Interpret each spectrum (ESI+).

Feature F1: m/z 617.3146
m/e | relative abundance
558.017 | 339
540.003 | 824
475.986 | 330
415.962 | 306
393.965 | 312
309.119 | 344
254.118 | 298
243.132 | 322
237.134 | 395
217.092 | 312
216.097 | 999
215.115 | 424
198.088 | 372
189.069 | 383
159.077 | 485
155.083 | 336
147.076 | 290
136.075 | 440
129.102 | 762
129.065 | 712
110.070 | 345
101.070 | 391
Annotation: Ion formula probably C31H45N4O9+. This ion alone may not settle the call. Estimated probability 0.82. Eluted at 3.9 min.
Assigned peaks: 254.118: C16H16NO2+ | 243.132: C11H19N2O4+ | 217.092: C7H13N4O4+ | 216.097: C8H14N3O4+ | 189.069: C15H9+ | 159.077: C6H11N2O3+ | 147.076: C5H11N2O3+ | 136.075: C8H10NO+ | 129.102: C6H13N2O+ | 129.065: C5H9N2O2+ | 110.070: C5H8N3+ | 101.070: C4H9N2O+

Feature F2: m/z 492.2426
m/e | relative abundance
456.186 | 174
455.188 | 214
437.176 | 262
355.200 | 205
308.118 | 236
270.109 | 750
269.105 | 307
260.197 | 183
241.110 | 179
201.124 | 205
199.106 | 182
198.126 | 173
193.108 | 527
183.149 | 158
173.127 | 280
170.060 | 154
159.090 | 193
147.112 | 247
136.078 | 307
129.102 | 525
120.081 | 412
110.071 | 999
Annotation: Ion formula probably C23H34N5O7+. This spectrum alone may not be enough to confirm it. Estimated probability 0.64. Eluted at 4.0 min.
Assigned peaks: 355.200: C21H27N2O3+ (C2H7N3O4 lost) | 308.118: C9H18N5O7+ (C14H16 lost) | 260.197: C12H26N3O3+ | 201.124: C9H17N2O3+ | 198.126: C14H16N+ | 183.149: C10H19N2O+ | 173.127: C8H17N2O2+ | 170.060: C11H8NO+ | 159.090: C10H11N2+ | 147.112: C6H15N2O2+ | 129.102: C6H13N2O+ | 120.081: C8H10N+ | 110.071: C5H8N3+

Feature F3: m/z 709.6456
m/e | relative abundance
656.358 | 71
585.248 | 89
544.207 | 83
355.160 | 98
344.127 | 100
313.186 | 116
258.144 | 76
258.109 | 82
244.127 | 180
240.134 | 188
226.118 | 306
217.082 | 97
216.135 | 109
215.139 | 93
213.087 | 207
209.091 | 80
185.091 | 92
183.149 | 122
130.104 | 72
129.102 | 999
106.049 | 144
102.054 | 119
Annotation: By mass alone: 106.049 C3H8NO3+, 102.054 C4H8NO2+. Candidate ion formulas, none certain: C43H85N2O5+ (88% of fragment height). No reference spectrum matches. Eluted at 4.4 min.

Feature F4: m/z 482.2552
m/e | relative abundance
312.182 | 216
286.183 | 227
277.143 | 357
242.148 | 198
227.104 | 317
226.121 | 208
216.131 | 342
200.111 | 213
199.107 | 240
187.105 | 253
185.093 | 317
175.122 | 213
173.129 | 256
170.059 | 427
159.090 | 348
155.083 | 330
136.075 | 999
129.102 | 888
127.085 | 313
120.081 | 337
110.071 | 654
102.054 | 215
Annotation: By mass alone: 120.081 C8H10N+, 102.054 C4H8NO2+. No confident formula. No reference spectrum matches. Eluted at 3.8 min.

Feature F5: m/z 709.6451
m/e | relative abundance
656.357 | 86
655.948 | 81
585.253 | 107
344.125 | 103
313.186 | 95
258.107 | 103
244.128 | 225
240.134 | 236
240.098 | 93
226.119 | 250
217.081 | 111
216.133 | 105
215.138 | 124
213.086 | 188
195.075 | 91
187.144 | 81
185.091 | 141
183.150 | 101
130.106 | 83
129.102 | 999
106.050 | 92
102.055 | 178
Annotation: By mass alone: 106.050 C3H8NO3+, 102.055 C4H8NO2+. Candidate ion formulas, none certain: C43H85N2O5+ (84% of fragment height). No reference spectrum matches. Eluted at 4.5 min.

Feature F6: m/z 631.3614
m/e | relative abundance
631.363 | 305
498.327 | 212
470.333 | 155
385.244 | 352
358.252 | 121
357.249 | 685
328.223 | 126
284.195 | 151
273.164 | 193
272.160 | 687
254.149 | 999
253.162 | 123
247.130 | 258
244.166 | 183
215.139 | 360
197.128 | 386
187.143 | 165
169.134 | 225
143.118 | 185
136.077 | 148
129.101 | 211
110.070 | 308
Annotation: Likely formula C28H50N6O10 ([M+H]+, ion C28H51N6O10+). Estimated probability 0.88. Eluted at 4.2 min.
Assigned peaks: 631.363: C28H51N6O10+ (precursor) | 284.195: C14H26N3O3+ | 272.160: C12H22N3O4+ | 254.149: C12H20N3O3+ | 215.139: C10H19N2O3+ | 197.128: C10H17N2O2+ | 187.143: C9H19N2O2+ | 169.134: C9H17N2O+ | 143.118: C7H15N2O+ | 129.101: C6H13N2O+ | 110.070: C5H8N3+

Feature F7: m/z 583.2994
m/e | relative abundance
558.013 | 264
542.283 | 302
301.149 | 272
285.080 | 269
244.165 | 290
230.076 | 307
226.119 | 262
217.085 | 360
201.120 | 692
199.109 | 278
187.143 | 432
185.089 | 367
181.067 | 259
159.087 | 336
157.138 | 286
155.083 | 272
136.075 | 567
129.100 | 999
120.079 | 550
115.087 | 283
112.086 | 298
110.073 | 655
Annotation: By mass alone: 115.087 C5H11N2O+. No confident formula. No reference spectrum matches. Eluted at 4.1 min.

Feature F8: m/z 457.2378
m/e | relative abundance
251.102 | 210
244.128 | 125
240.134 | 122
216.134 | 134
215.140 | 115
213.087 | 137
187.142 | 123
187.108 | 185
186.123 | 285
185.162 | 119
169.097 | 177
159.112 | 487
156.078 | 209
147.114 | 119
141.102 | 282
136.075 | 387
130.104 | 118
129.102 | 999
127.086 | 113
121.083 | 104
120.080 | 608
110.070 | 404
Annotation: No confident formula. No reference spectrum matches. Eluted at 4.2 min.

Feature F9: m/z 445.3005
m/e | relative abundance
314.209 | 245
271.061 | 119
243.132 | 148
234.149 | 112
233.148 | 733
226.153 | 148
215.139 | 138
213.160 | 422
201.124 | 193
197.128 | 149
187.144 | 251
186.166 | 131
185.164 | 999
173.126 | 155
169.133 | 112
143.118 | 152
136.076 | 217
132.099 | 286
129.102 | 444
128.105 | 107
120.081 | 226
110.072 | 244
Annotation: Likely formula C21H40N4O6 ([M+H]+, ion C21H41N4O6+). Estimated probability 0.87. Eluted at 4.1 min.
Assigned peaks: 243.132: C11H19N2O4+ | 233.148: C10H21N2O4+ | 226.153: C11H20N3O2+ | 215.139: C10H19N2O3+ | 213.160: C11H21N2O2+ | 201.124: C9H17N2O3+ | 197.128: C10H17N2O2+ | 187.144: C9H19N2O2+ | 185.164: C10H21N2O+ | 169.133: C9H17N2O+ | 143.118: C7H15N2O+ | 136.076: C8H10NO+ | 129.102: C6H13N2O+ | 120.081: C8H10N+ | 110.072: C5H8N3+

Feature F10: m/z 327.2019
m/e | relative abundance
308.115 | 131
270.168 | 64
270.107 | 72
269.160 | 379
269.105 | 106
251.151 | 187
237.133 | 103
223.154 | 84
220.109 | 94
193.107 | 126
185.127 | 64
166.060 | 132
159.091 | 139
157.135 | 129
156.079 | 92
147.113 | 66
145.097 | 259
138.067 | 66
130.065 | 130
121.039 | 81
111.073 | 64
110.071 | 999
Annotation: By mass alone: 130.065 C9H8N+. Candidate ion formulas, none certain: C15H27N4O4+ (83% of fragment height). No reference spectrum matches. Eluted at 4.2 min.

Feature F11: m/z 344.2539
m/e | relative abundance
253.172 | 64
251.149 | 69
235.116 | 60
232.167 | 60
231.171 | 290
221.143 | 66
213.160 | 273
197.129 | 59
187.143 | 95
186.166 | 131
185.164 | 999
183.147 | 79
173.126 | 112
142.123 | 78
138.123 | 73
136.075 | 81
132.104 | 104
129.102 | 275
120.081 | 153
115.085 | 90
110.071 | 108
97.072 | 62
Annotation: Ion formula probably C17H34N3O4+. A better scan would help confirm this. Estimated probability 0.78. Eluted at 4.0 min.
Ranked candidates for C17H33N3O4 [M+H]+: Val-Ile-Ile, CCC(C)C(NC(=O)C(NC(=O)C(N)C(C)C)C(C)CC)C(=O)O, p=7% | Ile-Val-Leu, CCC(C)C(N)C(=O)NC(C(=O)NC(CC(C)C)C(=O)O)C(C)C, p=6% | Leu-Val-Ile, CCC(C)C(NC(=O)C(NC(=O)C(N)CC(C)C)C(C)C)C(=O)O, p=5% | Ile-Val-Ile, CCC(C)C(N)C(=O)NC(C(=O)NC(C(=O)O)C(C)CC)C(C)C, p=4% | Val-Ile-Leu, CCC(C)C(NC(=O)C(N)C(C)C)C(=O)NC(CC(C)C)C(=O)O, p=3% | other, p=75%
Assigned peaks: 231.171: C11H23N2O3+ (C6H11NO lost) | 213.160: C11H21N2O2+ (C6H13NO2 lost) | 197.129: C10H17N2O2+ (C7H17NO2 lost) | 187.143: C9H19N2O2+ (C8H15NO2 lost) | 185.164: C10H21N2O+ (C7H13NO3 lost) | 142.123: C8H16NO+ | 136.075: C8H10NO+ | 129.102: C6H13N2O+ | 120.081: C8H10N+ | 115.085: C5H11N2O+ | 110.071: C5H8N3+

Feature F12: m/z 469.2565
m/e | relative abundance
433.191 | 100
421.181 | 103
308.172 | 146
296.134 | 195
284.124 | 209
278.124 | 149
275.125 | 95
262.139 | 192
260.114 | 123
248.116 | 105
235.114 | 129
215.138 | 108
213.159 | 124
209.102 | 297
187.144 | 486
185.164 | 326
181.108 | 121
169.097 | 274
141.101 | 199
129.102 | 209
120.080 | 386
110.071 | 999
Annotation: By mass alone: 120.080 C8H10N+. No confident formula. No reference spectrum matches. Eluted at 4.5 min.

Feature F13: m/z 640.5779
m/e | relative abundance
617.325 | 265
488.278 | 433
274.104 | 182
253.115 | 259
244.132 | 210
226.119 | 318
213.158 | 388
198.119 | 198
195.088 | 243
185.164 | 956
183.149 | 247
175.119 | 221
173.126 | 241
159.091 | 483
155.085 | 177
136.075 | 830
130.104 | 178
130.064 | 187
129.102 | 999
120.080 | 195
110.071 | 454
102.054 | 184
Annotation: By mass alone: 102.054 C4H8NO2+. No confident formula. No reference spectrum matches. Eluted at 4.6 min.

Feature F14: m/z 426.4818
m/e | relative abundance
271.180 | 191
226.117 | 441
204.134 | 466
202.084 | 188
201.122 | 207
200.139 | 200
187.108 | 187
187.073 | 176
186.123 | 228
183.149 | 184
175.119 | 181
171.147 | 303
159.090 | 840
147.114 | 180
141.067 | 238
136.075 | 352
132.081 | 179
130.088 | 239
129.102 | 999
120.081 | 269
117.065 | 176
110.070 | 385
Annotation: By mass alone: 132.081 C9H10N+, 120.081 C8H10N+. No confident formula. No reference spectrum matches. Eluted at 3.9 min.

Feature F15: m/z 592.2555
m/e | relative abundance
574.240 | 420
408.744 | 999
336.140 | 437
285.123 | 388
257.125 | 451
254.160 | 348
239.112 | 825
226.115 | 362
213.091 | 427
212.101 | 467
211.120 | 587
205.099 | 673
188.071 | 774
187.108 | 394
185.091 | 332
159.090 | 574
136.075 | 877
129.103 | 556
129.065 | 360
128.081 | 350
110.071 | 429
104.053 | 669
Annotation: By mass alone: 129.103 C6H13N2O+. No confident formula. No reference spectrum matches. Eluted at 3.9 min.

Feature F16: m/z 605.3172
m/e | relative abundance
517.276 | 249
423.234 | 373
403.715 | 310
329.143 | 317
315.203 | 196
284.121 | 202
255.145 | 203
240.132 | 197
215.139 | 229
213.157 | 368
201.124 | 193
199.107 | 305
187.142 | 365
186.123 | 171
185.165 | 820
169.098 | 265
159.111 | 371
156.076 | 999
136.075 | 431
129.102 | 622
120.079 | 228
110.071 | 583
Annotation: No confident formula. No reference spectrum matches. Eluted at 4.2 min.

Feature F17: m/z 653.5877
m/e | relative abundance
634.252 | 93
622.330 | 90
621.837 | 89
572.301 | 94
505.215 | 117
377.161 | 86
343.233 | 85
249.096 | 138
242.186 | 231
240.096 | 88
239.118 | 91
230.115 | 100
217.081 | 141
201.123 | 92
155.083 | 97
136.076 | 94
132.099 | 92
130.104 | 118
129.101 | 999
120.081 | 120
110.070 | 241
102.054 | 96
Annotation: By mass alone: 120.081 C8H10N+, 102.054 C4H8NO2+. No confident formula. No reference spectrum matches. Eluted at 4.3 min.

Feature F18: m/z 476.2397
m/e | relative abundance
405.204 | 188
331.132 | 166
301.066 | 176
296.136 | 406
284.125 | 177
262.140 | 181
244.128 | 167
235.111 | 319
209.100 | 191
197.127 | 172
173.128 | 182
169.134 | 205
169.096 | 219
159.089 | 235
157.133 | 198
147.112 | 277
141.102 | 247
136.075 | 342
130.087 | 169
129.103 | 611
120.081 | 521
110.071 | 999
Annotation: By mass alone: 169.134 C9H17N2O+, 130.087 C6H12NO2+, 129.103 C6H13N2O+, 120.081 C8H10N+. No confident formula. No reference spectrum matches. Eluted at 4.1 min.

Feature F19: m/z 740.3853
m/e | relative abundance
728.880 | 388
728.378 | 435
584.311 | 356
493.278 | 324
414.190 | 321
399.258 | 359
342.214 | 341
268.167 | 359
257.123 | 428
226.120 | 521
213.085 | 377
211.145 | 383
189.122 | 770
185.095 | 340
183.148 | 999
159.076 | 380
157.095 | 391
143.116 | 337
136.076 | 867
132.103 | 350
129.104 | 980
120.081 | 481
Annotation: Ion formula probably C35H55N7NaO9+. This ion alone may not settle the call. Estimated probability 0.55. Eluted at 4.5 min.
Assigned peaks: 183.148: C10H19N2O+ | 159.076: C6H11N2O3+ | 136.076: C8H10NO+ | 120.081: C8H10N+

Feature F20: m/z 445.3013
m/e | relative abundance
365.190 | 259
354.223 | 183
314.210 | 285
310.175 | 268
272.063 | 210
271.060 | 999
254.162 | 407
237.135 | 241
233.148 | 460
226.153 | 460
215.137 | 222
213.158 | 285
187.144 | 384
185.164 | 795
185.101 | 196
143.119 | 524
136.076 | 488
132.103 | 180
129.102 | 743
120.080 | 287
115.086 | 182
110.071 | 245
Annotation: Likely formula C21H40N4O6 ([M+H]+, ion C21H41N4O6+). Estimated probability 0.87. Eluted at 4.0 min.
Assigned peaks: 314.210: C20H28NO2+ (CH13N3O4 lost) | 233.148: C10H21N2O4+ | 226.153: C11H20N3O2+ | 215.137: C10H19N2O3+ | 213.158: C11H21N2O2+ | 187.144: C9H19N2O2+ | 185.164: C10H21N2O+ | 185.101: C7H13N4O2+ | 143.119: C7H15N2O+ | 136.076: C8H10NO+ | 129.102: C6H13N2O+ | 120.080: C8H10N+ | 115.086: C5H11N2O+ | 110.071: C5H8N3+

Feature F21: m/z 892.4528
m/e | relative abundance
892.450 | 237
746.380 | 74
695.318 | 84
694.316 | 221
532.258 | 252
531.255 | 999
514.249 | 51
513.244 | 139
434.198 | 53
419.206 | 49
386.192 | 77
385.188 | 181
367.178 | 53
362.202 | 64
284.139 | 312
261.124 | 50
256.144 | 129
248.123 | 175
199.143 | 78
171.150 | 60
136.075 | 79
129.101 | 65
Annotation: [M+H]+ of C44H61N9O11; probably CC(C)C(N)C(=O)NC(C(=O)NC(Cc1ccc(O)cc1)C(=O)N1CCCC1C(=O)NC(Cc1c[nH]c2ccccc12)C(=O)NC(C(=O)NC(CCC(N)=O)C(=O)O)C(C)O)C(C)C or a near isomer. Likely class: Polypeptides. Estimated probability 0.76. Eluted at 4.5 min.
Ranked candidates for C44H61N9O11 [M+H]+: CC(C)C(N)C(=O)NC(C(=O)NC(Cc1ccc(O)cc1)C(=O)N1CCCC1C(=O)NC(Cc1c[nH]c2ccccc12)C(=O)NC(C(=O)NC(CCC(N)=O)C(=O)O)C(C)O)C(C)C, p=76% | other, p=24%
Assigned peaks: 892.450: C44H62N9O11+ (precursor) | 256.144: C15H18N3O+ | 199.143: C10H19N2O2+ | 171.150: C9H19N2O+ | 136.075: C8H10NO+ | 129.101: C6H13N2O+

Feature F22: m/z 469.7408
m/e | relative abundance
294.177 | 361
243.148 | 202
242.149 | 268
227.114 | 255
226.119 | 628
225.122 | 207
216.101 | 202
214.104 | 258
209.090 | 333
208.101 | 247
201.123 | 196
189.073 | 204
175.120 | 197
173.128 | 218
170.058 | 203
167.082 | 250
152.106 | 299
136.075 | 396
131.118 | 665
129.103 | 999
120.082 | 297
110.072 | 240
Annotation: By mass alone: 129.103 C6H13N2O+. No confident formula. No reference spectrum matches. Eluted at 3.9 min.

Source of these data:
Species: Mus musculus
MS platform: maXis
Preparation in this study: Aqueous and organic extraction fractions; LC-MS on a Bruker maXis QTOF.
Extract: aqueous
Title: Mouse dataset
MassIVE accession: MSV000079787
